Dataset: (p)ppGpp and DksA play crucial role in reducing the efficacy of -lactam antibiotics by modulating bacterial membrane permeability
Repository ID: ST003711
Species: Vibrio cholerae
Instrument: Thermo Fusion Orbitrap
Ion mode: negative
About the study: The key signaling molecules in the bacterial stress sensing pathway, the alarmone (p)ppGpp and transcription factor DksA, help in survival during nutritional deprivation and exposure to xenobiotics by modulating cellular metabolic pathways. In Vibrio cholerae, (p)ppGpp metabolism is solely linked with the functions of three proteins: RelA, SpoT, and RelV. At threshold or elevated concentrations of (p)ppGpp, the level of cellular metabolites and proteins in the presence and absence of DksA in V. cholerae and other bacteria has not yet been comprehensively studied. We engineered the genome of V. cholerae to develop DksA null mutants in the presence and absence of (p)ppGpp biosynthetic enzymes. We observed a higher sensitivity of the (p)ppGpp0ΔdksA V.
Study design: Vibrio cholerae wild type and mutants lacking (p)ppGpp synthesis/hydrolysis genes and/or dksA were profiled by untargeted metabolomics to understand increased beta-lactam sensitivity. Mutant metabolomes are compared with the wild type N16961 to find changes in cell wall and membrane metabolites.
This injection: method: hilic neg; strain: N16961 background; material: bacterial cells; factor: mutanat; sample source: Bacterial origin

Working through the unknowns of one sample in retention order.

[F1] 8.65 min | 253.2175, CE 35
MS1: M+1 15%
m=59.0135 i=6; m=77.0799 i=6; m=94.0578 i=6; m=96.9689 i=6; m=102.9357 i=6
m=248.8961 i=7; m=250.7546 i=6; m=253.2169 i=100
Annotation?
Best ion formula, uncertain: C16H29O2-.

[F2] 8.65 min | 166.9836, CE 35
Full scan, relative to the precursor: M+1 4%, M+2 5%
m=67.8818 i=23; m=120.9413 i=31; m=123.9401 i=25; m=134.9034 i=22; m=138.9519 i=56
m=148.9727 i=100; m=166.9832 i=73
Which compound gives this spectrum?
Reads as inorganic or metal-containing ion. This scan alone may not settle the call.

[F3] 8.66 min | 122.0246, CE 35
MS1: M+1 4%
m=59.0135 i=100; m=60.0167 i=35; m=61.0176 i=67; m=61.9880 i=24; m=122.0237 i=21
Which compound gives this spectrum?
Ion formula C6H4NO2-; adduct and structure open. This scan alone may not settle the call.
